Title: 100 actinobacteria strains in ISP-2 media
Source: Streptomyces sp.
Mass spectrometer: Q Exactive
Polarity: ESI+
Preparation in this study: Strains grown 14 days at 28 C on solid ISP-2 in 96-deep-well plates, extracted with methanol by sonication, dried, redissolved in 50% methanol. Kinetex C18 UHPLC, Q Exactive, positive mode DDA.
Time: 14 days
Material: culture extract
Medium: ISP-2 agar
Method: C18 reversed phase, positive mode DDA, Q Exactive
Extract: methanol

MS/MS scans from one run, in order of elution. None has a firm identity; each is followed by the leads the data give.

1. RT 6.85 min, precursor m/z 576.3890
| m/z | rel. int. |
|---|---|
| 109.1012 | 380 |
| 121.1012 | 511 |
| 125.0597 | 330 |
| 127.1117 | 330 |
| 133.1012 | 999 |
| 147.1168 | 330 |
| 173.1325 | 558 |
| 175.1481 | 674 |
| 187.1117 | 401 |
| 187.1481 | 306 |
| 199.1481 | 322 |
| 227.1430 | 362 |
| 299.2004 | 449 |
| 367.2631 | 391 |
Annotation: Likely formula C33H50O7 ([M+NH4]+, ion C33H54NO7+).
Peaks:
- 109.1012 = C8H13+
- 121.1012 = C9H13+
- 125.0597 = C7H9O2+
- 127.1117 = C8H15O+
- 133.1012 = C10H13+
- 147.1168 = C11H15+
- 173.1325 = C13H17+
- 175.1481 = C13H19+
- 187.1117 = C13H15O+
- 187.1481 = C14H19+
- 199.1481 = C15H19+
- 227.1430 = C16H19O+
- 299.2004 = C20H27O2+
- 367.2631 = C25H35O2+

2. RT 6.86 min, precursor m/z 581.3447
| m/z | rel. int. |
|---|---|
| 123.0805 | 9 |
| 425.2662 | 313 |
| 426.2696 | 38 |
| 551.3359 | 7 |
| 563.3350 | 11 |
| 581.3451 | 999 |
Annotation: Best ion formula, uncertain: C33H50NaO7+.
Peaks:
- 425.2662 = C25H38NaO4+
- 581.3451 = precursor

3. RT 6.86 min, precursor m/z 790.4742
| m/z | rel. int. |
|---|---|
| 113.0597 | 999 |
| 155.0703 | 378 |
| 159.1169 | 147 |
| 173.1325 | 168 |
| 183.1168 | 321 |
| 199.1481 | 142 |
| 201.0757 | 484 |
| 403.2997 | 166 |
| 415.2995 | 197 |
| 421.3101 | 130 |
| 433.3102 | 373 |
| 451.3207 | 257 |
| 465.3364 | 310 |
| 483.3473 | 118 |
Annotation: Low-mass fragments fit 173.1325 C13H17+, 159.1169 C12H15+, 155.0703 C8H11O3+. No formula scored well. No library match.

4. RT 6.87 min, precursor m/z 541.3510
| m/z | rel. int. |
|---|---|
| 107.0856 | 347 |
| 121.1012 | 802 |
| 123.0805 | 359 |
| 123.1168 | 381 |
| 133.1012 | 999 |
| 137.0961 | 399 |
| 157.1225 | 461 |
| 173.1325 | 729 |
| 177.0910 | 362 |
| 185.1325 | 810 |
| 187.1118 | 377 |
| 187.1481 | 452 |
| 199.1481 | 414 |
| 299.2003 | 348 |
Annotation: Likely formula C33H48O6 ([M+H]+, ion C33H49O6+).
Structure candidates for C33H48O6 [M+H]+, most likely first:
- 24% Leptomycin, CCC(C=CC1OC(=O)C=CC1C)=CC(C)CC=CC(C)=CC(C)C(=O)C(C)C(O)C(C)CC(C)=CC(=O)O
- 76% not listed
Peaks:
- 107.0856 = C8H11+
- 121.1012 = C9H13+
- 123.1168 = C9H15+
- 133.1012 = C10H13+
- 137.0961 = C9H13O+
- 157.1225 = C9H17O2+
- 173.1325 = C13H17+
- 177.0910 = C11H13O2+
- 185.1325 = C14H17+
- 187.1118 = C13H15O+
- 187.1481 = C14H19+
- 199.1481 = C15H19+
- 299.2003 = C20H27O2+

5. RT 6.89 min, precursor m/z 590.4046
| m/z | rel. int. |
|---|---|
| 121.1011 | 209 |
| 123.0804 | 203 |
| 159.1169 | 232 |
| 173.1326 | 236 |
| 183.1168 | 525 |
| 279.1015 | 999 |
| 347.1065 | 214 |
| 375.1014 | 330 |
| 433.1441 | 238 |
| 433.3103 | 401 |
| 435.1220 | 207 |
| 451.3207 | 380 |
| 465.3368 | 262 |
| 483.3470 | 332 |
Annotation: Best ion formula, uncertain: C34H56NO7+.
Peaks:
- 121.1011 = C9H13+
- 159.1169 = C12H15+
- 173.1326 = C13H17+
- 183.1168 = C14H15+
- 279.1015 = C18H15O3+
- 465.3368 = C31H45O3+
- 483.3470 = C31H47O4+

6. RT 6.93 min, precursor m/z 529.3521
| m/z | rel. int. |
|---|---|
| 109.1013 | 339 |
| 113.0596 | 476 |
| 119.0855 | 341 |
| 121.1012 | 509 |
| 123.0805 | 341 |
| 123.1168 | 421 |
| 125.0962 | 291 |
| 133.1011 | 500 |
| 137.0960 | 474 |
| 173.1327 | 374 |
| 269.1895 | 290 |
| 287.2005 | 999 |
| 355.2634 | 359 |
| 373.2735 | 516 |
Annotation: Best ion formula, uncertain: C32H49O6+.
Peaks:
- 109.1013 = C8H13+
- 113.0596 = C6H9O2+
- 119.0855 = C9H11+
- 121.1012 = C9H13+
- 123.1168 = C9H15+
- 125.0962 = C8H13O+
- 133.1011 = C10H13+
- 137.0960 = C9H13O+
- 173.1327 = C13H17+
- 269.1895 = C19H25O+
- 287.2005 = C19H27O2+
- 355.2634 = C24H35O2+
- 373.2735 = C24H37O3+

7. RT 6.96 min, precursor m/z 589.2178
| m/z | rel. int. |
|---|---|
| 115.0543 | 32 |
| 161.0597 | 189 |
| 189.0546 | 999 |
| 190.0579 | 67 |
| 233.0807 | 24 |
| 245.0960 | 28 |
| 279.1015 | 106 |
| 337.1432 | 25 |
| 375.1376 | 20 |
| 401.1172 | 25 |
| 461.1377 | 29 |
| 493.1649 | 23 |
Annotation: Tentative formulas, best first: C32H33N2O9+ (score 0.09, explains 96%). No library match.

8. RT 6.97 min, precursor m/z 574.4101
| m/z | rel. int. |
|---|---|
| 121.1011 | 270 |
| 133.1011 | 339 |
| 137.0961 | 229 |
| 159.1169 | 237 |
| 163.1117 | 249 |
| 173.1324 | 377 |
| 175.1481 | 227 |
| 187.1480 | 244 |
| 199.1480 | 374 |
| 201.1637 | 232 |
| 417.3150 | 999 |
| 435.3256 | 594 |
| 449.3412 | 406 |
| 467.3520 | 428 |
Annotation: Best ion formula, uncertain: C34H56NO6+.
Peaks:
- 121.1011 = C9H13+
- 133.1011 = C10H13+
- 137.0961 = C9H13O+
- 159.1169 = C12H15+
- 163.1117 = C11H15O+
- 173.1324 = C13H17+
- 175.1481 = C13H19+
- 187.1480 = C14H19+
- 199.1480 = C15H19+
- 201.1637 = C15H21+
- 449.3412 = C31H45O2+
- 467.3520 = C31H47O3+

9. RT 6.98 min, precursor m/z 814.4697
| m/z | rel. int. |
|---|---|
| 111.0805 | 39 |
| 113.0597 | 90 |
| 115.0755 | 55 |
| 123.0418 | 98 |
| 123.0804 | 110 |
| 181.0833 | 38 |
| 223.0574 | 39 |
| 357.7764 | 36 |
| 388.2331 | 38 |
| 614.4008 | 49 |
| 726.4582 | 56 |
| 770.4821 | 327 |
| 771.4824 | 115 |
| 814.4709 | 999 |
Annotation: Best ion formula, uncertain: C43H69NNaO12+.
Structure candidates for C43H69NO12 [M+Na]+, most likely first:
- 29% CC(=O)NC1C(OC2CCC3(C)C(CCC4(C)C3CC=C3C5CC(C)(C)CCC5(C(=O)O)CCC34C)C2(C)C)OC(COC2OCC(O)C(O)C2O)C(O)C1O
- 6% CC1(CO)CCC2(C(=O)O)CCC3(C)C(=CCC4C5(C)C(CC6CNC(=O)C6CCCO)C(O)C(OC6OCC(O)C(O)C6O)C(C)(CO)C5CCC43C)C2C1
- 65% not listed
Peaks:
- 111.0805 = C7H11O+
- 113.0597 = C6H9O2+
- 115.0755 = C6H11O2+
- 123.0418 = C5H8NaO2+
- 181.0833 = C8H14NaO3+
- 223.0574 = C9H12NaO5+
- 388.2331 = C19H34NO7+
- 614.4008 = C34H57NNaO7+
- 770.4821 = C42H69NNaO10+ loss of CO2
- 814.4709 = precursor

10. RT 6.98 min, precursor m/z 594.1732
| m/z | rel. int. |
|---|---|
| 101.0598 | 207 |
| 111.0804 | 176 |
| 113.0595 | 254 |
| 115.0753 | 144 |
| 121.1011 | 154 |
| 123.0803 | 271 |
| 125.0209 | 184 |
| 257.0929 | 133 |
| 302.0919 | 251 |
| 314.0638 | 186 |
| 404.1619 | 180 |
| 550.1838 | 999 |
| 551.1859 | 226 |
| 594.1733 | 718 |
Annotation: Neutral losses: CO2 to 550.1838. Low-mass fragments fit 121.1011 C9H13+, 101.0598 C5H9O2+. No formula scored well. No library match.

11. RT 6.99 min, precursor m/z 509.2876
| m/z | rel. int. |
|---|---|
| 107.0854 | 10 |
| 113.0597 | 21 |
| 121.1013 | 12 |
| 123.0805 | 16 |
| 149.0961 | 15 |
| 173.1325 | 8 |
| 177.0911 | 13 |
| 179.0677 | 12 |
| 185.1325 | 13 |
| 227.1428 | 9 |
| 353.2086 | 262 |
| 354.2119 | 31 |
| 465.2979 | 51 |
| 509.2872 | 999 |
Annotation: Best ion formula, uncertain: C29H42NaO6+. This ion alone may not settle the call.
Peaks:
- 113.0597 = C6H9O2+
- 121.1013 = C9H13+
- 149.0961 = C10H13O+
- 177.0911 = C11H13O2+
- 179.0677 = C8H12NaO3+
- 185.1325 = C14H17+
- 353.2086 = C21H30NaO3+
- 465.2979 = C28H42NaO4+ loss of CO2
- 509.2872 = precursor

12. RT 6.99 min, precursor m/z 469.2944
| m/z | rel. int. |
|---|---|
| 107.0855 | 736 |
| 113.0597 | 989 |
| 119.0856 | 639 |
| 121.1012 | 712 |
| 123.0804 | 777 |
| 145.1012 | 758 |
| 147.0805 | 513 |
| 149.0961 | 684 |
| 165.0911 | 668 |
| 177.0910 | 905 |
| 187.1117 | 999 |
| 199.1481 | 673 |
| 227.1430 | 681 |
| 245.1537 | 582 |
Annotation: Best ion formula, uncertain: C29H41O5+.
Peaks:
- 107.0855 = C8H11+
- 113.0597 = C6H9O2+
- 119.0856 = C9H11+
- 121.1012 = C9H13+
- 145.1012 = C11H13+
- 147.0805 = C10H11O+
- 149.0961 = C10H13O+
- 165.0911 = C10H13O2+
- 177.0910 = C11H13O2+
- 187.1117 = C13H15O+
- 199.1481 = C15H19+
- 227.1430 = C16H19O+
- 245.1537 = C16H21O2+

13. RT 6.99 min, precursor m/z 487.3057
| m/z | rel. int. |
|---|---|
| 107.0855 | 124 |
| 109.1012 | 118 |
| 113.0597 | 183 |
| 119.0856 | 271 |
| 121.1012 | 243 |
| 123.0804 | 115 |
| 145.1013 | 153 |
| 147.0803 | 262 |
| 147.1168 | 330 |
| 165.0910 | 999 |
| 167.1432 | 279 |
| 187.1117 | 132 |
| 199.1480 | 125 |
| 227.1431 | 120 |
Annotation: Best ion formula, uncertain: C29H43O6+.
Peaks:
- 107.0855 = C8H11+
- 109.1012 = C8H13+
- 113.0597 = C6H9O2+
- 119.0856 = C9H11+
- 121.1012 = C9H13+
- 145.1013 = C11H13+
- 147.0803 = C10H11O+
- 147.1168 = C11H15+
- 165.0910 = C10H13O2+
- 167.1432 = C11H19O+
- 187.1117 = C13H15O+
- 199.1480 = C15H19+
- 227.1431 = C16H19O+

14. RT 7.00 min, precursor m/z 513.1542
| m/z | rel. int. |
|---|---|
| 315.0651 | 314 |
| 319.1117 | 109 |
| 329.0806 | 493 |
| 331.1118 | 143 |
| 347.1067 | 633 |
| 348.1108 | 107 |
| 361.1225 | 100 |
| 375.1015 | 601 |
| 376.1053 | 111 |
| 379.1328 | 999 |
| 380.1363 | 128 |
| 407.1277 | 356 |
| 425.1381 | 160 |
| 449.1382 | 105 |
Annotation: Neutral losses: CH2O2 + H2O to 449.1382. Tentative formulas, best first: C22H29N2O10S+ (score 0.41, explains 97%). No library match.

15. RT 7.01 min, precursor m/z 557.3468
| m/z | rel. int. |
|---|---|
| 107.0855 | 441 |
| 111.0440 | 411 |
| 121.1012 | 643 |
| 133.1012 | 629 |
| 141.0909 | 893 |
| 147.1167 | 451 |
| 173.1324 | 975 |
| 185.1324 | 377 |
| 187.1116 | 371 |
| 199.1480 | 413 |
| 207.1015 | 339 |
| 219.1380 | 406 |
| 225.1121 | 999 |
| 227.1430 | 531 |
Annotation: [M+H]+ of C33H48O7; a weak lead is Kazusamycin, CCC(C=CC1OC(=O)C=CC1C)=CC(C)CC=CC(C)=CC(CO)C(=O)C(C)C(O)C(C)CC(C)=CC(=O)O or something close to it.
Structure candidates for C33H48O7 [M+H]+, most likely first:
- 10% Kazusamycin, CCC(C=CC1OC(=O)C=CC1C)=CC(C)CC=CC(C)=CC(CO)C(=O)C(C)C(O)C(C)CC(C)=CC(=O)O
- 90% not listed
Peaks:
- 107.0855 = C8H11+
- 111.0440 = C6H7O2+
- 121.1012 = C9H13+
- 133.1012 = C10H13+
- 141.0909 = C8H13O2+
- 147.1167 = C11H15+
- 173.1324 = C13H17+
- 185.1324 = C14H17+
- 187.1116 = C13H15O+
- 199.1480 = C15H19+
- 207.1015 = C12H15O3+
- 219.1380 = C14H19O2+
- 225.1121 = C12H17O4+
- 227.1430 = C16H19O+
